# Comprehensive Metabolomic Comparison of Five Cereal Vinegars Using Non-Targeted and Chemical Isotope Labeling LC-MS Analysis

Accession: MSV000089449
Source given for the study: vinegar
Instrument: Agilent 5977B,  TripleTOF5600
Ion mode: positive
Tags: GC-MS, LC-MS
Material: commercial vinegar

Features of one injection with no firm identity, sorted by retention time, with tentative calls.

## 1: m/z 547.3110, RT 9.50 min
173.0905 100
432.2214 80
287.1354 65 C11H19N4O5+
233.1680 61
120.0800 56 C8H10N+
116.0720 54
319.1386 49 C15H19N4O4+
86.0982 48
404.2390 44 C18H34N3O7+ (loss of C10H9N)
404.2215 42
261.1574 39
375.2109 31 C17H31N2O7+ (loss of C11H12N2)
269.1245 30 C11H17N4O4+
230.1172 28 C14H16NO2+
Annotation: Best ion formula, uncertain: C28H43N4O7+. Estimated probability 0.53.

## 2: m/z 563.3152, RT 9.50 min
563.3126 100 precursor
518.3008 15
338.2043 12
517.1008 9
309.1398 8
435.2489 8
518.2803 5
488.2158 5
545.2363 4
517.1522 4
434.2879 3
332.0782 3
320.1867 3 C18H26NO4+
164.0730 3
Annotation: Ion C25H44N6NaO7+, likely [M+Na]+ of C25H44N6O7; structure open. Class: Polypeptides. Another ion of the same compound would help confirm this. Estimated probability 0.93.

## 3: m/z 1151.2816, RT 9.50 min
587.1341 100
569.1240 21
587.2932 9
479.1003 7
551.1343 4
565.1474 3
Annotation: Composition C52H56NaO28+; not identified further. Some main peaks are unassigned, so the spectrum may be mixed.

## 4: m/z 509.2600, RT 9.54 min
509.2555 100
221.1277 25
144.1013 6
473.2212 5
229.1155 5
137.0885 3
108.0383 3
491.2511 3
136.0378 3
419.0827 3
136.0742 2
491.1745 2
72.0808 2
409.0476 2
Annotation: Neutral losses: H2O to 491.2511. Fragments with one fitting formula: 72.0808 C4H10N+. No formula scored well. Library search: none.

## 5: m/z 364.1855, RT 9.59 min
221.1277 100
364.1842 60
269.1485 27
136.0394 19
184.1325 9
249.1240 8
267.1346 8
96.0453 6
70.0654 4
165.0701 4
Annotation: Fragments with one fitting formula: 96.0453 C5H6NO+. Tentative formulas, best first: C18H26N3O5+ (score 0.30, explains 88%). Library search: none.

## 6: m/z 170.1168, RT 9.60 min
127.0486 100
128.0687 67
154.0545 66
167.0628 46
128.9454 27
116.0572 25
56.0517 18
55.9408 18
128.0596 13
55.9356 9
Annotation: Best ion formula, uncertain: C9H16NO2+. Some main peaks are unassigned, so the spectrum may be mixed.

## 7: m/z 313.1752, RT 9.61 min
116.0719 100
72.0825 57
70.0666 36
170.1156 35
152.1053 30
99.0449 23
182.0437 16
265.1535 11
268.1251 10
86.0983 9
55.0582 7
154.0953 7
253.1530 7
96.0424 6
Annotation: Ion C15H25N2O5+, likely [M+H]+ of C15H24N2O5; structure open.

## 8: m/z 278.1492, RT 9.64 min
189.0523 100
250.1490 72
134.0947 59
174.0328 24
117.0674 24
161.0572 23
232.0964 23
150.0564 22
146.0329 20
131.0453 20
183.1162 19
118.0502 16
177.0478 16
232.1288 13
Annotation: Fragments with one fitting formula: 118.0502 C4H8NO3+. No formula scored well. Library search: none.

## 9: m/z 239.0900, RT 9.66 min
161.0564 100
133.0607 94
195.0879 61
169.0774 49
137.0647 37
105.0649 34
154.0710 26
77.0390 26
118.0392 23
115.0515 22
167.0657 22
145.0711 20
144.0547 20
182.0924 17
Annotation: Neutral losses: C6H10O5 to 77.0390. Fragments with one fitting formula: 105.0649 C3H9N2O2+, 77.0390 C6H5+. No formula scored well. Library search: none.

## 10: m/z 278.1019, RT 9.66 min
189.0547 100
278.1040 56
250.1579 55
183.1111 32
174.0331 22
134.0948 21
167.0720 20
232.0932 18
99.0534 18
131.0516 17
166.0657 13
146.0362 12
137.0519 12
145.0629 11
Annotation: Ion C14H16NO5+, likely [M+H]+ of C14H15NO5; structure open.

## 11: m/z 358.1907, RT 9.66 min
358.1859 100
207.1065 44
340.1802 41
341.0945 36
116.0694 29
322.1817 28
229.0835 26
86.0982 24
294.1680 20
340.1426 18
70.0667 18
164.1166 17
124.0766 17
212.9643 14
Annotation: Neutral losses: H2O to 340.1802. Fragments with one fitting formula: 124.0766 C7H10NO+, 116.0694 C5H10NO2+. No formula scored well. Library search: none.

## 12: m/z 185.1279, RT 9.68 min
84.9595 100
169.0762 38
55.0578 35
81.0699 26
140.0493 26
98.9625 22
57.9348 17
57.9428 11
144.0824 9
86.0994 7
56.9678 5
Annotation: Ion C9H17N2O2+, likely [M+H]+ of C9H16N2O2; structure open. Some main peaks are unassigned, so the spectrum may be mixed.

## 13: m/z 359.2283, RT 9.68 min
86.0977 100 C5H12N+
212.0874 62
211.0745 60
229.1176 56 C10H17N2O4+ (loss of C6H14N2O)
228.1327 52 C10H18N3O3+ (loss of C6H13NO2)
166.0835 49
183.1104 40
165.0699 40 C13H9+ (loss of C3H22N4O5)
211.1086 37 C10H15N2O3+ (loss of C6H16N2O2)
155.1140 33
246.1512 32
183.0780 32
243.0983 29 C10H15N2O5+ (loss of C6H16N2)
187.1050 28
Annotation: Best ion formula, uncertain: C16H31N4O5+. Estimated probability 0.57.
Ranked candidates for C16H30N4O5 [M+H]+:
  Leu-Asn-Ile, CCC(C)C(NC(=O)C(CC(N)=O)NC(=O)C(N)CC(C)C)C(=O)O 0.15
  Ile-Asn-Leu, CCC(C)C(N)C(=O)NC(CC(N)=O)C(=O)NC(CC(C)C)C(=O)O 0.13
  Ile-Asn-Ile, CCC(C)C(N)C(=O)NC(CC(N)=O)C(=O)NC(C(=O)O)C(C)CC 0.10
  Leu-Asn-Leu, CC(C)CC(N)C(=O)NC(CC(N)=O)C(=O)NC(CC(C)C)C(=O)O 0.06
  other 0.56

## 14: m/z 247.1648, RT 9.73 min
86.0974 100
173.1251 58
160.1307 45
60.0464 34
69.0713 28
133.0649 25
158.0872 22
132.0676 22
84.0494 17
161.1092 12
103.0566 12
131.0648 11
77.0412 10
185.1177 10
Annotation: Fragments with one fitting formula: 86.0974 C5H12N+. Often a marker: 86.0974 (leucine or isoleucine immonium); isomers are possible. No formula scored well. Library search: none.

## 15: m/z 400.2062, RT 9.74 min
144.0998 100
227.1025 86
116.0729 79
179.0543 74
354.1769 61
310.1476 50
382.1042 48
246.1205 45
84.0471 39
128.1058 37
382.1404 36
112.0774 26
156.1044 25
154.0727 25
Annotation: No formula scored well. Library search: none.

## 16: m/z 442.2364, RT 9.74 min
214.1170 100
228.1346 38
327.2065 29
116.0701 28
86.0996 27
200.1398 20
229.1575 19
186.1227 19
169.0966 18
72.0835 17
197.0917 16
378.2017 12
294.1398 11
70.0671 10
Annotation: Ion C20H33N4O7+, likely [M+H]+ of C20H32N4O7; structure open. What was isolated is the M+1 isotope of that ion. Estimated probability 0.76.

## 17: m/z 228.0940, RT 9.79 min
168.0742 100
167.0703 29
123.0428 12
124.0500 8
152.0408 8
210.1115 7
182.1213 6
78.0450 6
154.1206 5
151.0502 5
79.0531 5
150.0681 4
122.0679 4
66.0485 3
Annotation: Composition C11H15O5+; not identified further. What was isolated is the M+1 isotope of that ion.

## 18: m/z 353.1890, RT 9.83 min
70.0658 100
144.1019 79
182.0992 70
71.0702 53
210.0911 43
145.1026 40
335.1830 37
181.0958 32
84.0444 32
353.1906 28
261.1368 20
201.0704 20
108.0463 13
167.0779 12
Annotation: Ion C17H26N3O5+, likely [M+H]+ of C17H25N3O5; structure open. What was isolated is the M+1 isotope of that ion. Estimated probability 0.74.

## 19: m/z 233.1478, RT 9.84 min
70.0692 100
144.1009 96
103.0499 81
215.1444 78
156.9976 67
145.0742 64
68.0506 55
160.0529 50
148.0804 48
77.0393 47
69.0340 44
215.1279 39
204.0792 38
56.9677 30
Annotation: Fragments with one fitting formula: 103.0499 C3H7N2O2+. No formula scored well. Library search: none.

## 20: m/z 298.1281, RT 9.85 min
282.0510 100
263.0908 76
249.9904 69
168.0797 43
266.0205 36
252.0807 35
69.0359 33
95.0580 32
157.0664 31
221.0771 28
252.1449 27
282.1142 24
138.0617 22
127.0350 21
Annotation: Neutral losses: H2O + NH3 to 263.0908. No formula scored well. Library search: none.

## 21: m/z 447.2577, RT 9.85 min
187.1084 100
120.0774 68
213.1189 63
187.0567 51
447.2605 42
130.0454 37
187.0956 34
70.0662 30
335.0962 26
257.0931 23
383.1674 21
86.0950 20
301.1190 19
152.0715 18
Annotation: Fragments with one fitting formula: 152.0715 C8H10NO2+, 70.0662 C4H8N+. Often a marker: 70.0662 (proline immonium); isomers are possible. No formula scored well. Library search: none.

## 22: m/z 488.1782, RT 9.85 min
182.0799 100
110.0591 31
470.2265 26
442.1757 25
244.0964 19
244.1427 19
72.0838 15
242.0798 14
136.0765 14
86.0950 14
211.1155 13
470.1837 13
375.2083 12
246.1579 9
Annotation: Neutral losses: CH2O2 to 442.1757. Fragments with one fitting formula: 136.0765 C8H10NO+. Tentative formulas, best first: C25H27N3NaO6+ (score 0.09, explains 69%). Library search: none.

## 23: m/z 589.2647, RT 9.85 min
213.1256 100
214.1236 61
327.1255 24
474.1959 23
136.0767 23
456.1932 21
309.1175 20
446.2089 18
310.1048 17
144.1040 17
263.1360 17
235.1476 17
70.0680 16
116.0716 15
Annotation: Fragments with one fitting formula: 136.0767 C8H10NO+, 116.0716 C5H10NO2+. Often a marker: 136.0767 (tyrosine immonium); isomers are possible. No formula scored well. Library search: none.

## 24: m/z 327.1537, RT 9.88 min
152.1060 100 C9H14NO+ (loss of C6H9NO5)
310.1681 48
98.9846 32
84.0449 32 C4H6NO+
177.0519 31 C5H9N2O5+ (loss of C10H14O)
214.0850 29 C13H12NO2+ (loss of C2H11NO4)
82.0676 27
96.0434 27 C5H6NO+
215.0249 24
180.1003 23
167.0747 22
152.0654 21
69.0737 16
254.0903 16
Annotation: Best ion formula, uncertain: C15H23N2O6+. Another ion of the same compound would help confirm this. Estimated probability 0.73.

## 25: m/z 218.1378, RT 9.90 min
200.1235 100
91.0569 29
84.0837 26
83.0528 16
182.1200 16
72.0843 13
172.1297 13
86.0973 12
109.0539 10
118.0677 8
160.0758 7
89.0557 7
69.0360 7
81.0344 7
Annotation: Best ion formula, uncertain: C10H20NO4+.

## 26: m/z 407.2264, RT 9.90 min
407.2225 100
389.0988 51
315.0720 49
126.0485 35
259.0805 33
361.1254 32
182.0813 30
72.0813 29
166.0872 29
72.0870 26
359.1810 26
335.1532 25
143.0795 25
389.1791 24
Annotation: Fragments with one fitting formula: 72.0813 C4H10N+. No formula scored well. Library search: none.

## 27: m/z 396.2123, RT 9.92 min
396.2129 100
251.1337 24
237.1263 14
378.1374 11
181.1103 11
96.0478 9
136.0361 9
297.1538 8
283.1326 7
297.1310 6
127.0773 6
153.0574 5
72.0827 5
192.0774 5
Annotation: No formula scored well. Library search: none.

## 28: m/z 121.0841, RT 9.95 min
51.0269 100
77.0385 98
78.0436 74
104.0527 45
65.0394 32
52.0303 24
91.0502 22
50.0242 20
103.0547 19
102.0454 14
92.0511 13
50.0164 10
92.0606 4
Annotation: Best ion formula, uncertain: C8H10N+. What was isolated is the M+1 isotope of that ion.

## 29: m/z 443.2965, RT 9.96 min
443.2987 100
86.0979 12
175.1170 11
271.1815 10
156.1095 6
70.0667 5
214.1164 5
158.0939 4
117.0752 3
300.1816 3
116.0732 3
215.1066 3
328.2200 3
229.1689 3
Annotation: Ion C20H39N6O5+, likely [M+H]+ of C20H38N6O5; structure open.
